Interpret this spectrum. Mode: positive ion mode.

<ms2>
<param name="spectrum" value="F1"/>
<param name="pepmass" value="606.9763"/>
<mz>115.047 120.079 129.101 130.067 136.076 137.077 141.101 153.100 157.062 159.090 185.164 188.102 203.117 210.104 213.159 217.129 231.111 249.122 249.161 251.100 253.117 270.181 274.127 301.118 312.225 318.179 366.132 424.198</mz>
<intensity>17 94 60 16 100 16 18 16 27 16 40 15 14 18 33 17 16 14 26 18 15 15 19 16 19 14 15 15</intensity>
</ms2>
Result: Small ions: 159.090 C10H11N2+, 136.076 C8H10NO+. Often a marker: 159.090 (tryptophan immonium), 136.076 (tyrosine immonium); isomers are possible. Retention time: 6.1 min.

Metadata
Organism or sample type: Homo sapiens
Acquired on: maXis
Method: aqueous extract, maXis
Material: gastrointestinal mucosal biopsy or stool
Project: Human dataset
